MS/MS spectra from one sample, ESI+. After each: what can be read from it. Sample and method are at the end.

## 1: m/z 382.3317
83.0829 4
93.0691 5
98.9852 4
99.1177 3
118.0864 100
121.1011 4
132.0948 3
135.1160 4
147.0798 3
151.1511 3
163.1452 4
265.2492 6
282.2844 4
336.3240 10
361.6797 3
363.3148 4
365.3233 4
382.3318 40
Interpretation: The ion is C23H44NO3+. A better scan would help confirm this. (p = 0.98). RT 7.4 min.
Peak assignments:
- 93.0691 C7H9+
- 118.0864 C5H12NO2+
- 382.3318 C23H44NO3+ precursor

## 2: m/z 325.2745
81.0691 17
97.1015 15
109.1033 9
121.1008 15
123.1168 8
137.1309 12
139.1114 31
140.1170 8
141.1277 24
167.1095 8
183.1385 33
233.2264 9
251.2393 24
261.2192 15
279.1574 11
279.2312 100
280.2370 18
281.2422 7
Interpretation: Tentatively the lipid FA 18:2;O ethyl ester (C20H36O3, [M+H]+). (p = 0.55). RT 7.4 min.
Peak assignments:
- 81.0691 C6H9+
- 97.1015 C7H13+
- 121.1008 C9H13+
- 123.1168 C9H15+
- 139.1114 C9H15O+
- 141.1277 C9H17O+
- 183.1385 C11H19O2+
- 233.2264 C17H29+ (loss of C3H8O3)
- 279.2312 C18H31O2+ (loss of C2H6O)

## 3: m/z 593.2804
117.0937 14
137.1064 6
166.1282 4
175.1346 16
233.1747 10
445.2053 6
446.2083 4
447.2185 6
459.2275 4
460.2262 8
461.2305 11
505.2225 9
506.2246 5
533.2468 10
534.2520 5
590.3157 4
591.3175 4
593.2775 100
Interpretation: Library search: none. No confident formula. RT 7.4 min.

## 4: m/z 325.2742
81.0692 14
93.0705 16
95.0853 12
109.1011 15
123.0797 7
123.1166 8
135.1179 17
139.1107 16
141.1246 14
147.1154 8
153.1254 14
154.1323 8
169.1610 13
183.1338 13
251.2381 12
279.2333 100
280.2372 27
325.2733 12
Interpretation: The ion is C20H37O3+. A better scan would help confirm this. RT 7.5 min.

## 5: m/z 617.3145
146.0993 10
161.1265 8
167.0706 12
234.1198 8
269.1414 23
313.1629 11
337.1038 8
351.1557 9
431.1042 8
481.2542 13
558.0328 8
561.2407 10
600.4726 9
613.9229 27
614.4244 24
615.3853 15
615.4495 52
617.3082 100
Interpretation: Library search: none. No confident formula. By mass alone: 167.0706 C9H11O3+. RT 7.5 min.

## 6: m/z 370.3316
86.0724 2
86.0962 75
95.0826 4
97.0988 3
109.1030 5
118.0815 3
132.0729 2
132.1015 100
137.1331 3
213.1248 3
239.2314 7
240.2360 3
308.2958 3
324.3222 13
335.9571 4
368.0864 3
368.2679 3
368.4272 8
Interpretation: Ion C22H44NO3+, likely [M+H]+ of C22H43NO3; structure open. Class: Carboxylic acids and derivatives. A better scan would help confirm this. (p = 0.93). RT 7.5 min.
Peak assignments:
- 86.0962 C5H12N+
- 132.1015 C6H14NO2+
Candidates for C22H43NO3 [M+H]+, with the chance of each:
- Leu-C16:0, CCCCCCCCCCCCCCCC(=O)NC(CC(C)C)C(=O)O: 0.30
- N-Palmitoyl isoleucine, CCCCCCCCCCCCCCCC(=O)NC(C(=O)O)C(C)CC: 0.08
- none of these: 0.62

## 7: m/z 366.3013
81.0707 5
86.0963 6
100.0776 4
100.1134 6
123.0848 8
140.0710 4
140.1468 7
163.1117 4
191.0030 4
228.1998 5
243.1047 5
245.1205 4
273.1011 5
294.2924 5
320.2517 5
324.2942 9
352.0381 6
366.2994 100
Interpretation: Ion formula probably C22H40NO3+. A better scan would help confirm this. RT 7.5 min.

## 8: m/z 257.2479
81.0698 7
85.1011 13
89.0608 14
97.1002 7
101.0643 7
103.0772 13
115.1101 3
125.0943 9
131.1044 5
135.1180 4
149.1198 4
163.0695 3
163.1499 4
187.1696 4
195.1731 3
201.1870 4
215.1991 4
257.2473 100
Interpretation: Ion C16H33O2+, likely [M+H]+ of C16H32O2; structure open. RT 7.5 min.

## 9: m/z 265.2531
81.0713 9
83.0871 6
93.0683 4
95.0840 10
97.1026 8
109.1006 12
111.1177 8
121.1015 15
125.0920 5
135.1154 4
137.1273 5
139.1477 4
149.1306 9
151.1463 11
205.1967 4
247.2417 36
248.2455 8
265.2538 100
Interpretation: Ion C18H33O+, likely [M+H-H2O]+ of C18H34O2; structure open. RT 7.6 min.

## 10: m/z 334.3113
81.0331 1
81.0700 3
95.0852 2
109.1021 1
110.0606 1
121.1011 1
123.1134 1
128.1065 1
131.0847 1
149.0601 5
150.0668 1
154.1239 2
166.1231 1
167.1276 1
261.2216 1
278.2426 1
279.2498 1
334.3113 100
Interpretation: Ion formula probably C22H40NO+. A better scan would help confirm this. RT 7.7 min.

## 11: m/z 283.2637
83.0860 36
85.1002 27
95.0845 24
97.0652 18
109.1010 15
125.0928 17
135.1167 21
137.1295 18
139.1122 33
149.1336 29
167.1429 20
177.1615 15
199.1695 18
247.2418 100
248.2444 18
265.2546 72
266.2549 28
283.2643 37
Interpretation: The ion is C18H35O2+. A better scan would help confirm this. (p = 0.96). RT 7.7 min.
Peak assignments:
- 83.0860 C6H11+
- 85.1002 C6H13+
- 95.0845 C7H11+
- 97.0652 C6H9O+
- 109.1010 C8H13+
- 135.1167 C10H15+
- 139.1122 C9H15O+
- 167.1429 C11H19O+
- 199.1695 C12H23O2+ (loss of C6H12)
- 247.2418 C18H31+ (loss of 2 H2O)
- 283.2643 C18H35O2+ precursor

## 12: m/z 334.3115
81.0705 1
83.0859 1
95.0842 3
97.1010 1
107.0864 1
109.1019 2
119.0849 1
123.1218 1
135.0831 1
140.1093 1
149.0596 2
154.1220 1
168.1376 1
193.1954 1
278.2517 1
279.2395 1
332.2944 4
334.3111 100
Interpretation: Ion formula probably C22H40NO+. A better scan would help confirm this. RT 7.7 min.

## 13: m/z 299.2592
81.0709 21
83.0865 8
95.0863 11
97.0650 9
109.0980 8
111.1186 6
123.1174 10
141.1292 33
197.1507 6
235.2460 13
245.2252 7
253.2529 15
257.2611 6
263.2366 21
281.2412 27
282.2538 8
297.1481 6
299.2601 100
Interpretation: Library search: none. No confident formula. Precursor loses CH2O2 to 253.2529. By mass alone: 123.1174 C9H15+, 97.0650 C6H9O+. RT 7.7 min.

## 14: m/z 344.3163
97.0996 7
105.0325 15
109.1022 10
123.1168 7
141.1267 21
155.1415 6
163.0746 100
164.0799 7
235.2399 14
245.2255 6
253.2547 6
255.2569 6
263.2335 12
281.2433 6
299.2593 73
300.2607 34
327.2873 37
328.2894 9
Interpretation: Ion formula probably C20H42NO3+. Another ion of the same compound would help confirm this. RT 7.7 min.

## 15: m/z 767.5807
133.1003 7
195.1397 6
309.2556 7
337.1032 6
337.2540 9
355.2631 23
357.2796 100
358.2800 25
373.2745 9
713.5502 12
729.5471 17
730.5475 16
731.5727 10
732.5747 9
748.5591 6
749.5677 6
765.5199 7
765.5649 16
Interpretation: Ion C48H79O7+, likely [M+H]+ of C48H78O7; structure open. Class: Steroids and steroid derivatives. (p = 0.81). RT 7.7 min.
Peak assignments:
- 133.1003 C10H13+
- 355.2631 C24H35O2+
- 357.2796 C24H37O2+
- 373.2745 C24H37O3+
- 713.5502 C48H73O4+ (loss of 3 H2O)
- 749.5677 C48H77O6+ (loss of H2O)
Candidates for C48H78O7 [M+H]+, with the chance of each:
- CC(CCC(=O)OC1CCC2(C)C(C1)CC(O)C1C2CCC2(C)C(C(C)CCC(=O)O)CCC12)C1CCC2C3C(O)CC4CC(O)CCC4(C)C3CCC12C: 0.14
- CC(CCC(=O)OC1CCC2(C)C(CCC3C2CC(O)C2(C)C(C(C)CCC(=O)O)CCC32)C1)C1CCC2C3CCC4CC(O)CCC4(C)C3CC(O)C12C: 0.03
- none of these: 0.83

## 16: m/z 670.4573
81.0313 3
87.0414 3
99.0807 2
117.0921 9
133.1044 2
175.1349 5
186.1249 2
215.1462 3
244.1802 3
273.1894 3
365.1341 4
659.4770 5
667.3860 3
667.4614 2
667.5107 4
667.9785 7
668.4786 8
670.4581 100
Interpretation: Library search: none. No confident formula. By mass alone: 99.0807 C6H11O+. RT 7.8 min.

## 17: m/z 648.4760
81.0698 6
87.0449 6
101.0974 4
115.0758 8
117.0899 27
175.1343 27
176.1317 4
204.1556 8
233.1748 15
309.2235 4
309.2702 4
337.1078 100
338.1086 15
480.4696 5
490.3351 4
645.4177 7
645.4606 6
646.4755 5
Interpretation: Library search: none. No confident formula. By mass alone: 115.0758 C6H11O2+, 81.0698 C6H9+. RT 7.8 min.

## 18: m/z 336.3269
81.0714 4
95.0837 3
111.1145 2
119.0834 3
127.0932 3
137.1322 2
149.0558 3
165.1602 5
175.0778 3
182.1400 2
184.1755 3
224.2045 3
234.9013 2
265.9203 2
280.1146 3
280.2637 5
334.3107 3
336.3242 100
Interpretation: The ion is C22H42NO+. A better scan would help confirm this. RT 7.8 min.

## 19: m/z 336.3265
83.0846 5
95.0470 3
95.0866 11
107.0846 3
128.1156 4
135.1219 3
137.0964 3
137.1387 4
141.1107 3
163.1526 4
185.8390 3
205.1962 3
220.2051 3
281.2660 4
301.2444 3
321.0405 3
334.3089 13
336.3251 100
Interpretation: Ion formula probably C22H42NO+. RT 7.8 min.

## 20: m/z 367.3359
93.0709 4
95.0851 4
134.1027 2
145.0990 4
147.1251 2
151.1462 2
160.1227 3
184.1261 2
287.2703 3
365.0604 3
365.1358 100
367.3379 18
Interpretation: The ion is C27H43+. A better scan would help confirm this. Some main peaks are unassigned, so the spectrum may be mixed. RT 7.9 min.

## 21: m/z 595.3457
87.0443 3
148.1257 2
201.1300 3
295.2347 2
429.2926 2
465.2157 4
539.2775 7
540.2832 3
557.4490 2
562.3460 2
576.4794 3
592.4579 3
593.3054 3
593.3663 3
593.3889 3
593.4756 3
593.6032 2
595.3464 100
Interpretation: Ion formula probably C30H52NaO10+. Another ion of the same compound would help confirm this. RT 7.9 min.

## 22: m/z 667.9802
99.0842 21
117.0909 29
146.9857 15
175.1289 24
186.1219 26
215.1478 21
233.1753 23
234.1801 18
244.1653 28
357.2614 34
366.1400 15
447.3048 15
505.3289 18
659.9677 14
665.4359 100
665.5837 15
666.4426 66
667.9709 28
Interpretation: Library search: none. No confident formula. By mass alone: 117.0909 C6H13O2+. RT 7.9 min.

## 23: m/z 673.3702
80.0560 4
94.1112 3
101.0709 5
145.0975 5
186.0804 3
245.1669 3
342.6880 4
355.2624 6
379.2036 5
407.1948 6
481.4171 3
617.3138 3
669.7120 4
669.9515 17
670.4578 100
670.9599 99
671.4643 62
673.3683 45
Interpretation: Ion formula probably C39H54NaO8+. Another ion of the same compound would help confirm this. Some main peaks are unassigned, so the spectrum may be mixed. RT 7.9 min.

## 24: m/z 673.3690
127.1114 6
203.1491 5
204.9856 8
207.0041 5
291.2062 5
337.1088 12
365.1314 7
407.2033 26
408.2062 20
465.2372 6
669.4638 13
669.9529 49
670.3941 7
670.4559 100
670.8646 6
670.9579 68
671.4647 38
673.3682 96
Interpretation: Ion formula probably C39H54NaO8+. Another ion of the same compound would help confirm this. Some main peaks are unassigned, so the spectrum may be mixed. RT 7.9 min.

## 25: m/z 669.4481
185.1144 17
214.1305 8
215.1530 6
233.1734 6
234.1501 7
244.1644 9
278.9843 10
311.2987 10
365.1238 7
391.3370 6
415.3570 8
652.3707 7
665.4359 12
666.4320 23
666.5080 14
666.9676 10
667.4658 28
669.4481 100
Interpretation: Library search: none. No confident formula. RT 7.9 min.

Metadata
Species: Homo sapiens
Mass spectrometer: maXis
Study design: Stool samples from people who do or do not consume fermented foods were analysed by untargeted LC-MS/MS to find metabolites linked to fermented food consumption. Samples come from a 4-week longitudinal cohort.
Material: feces
Data set: Danone fermentation study
MassIVE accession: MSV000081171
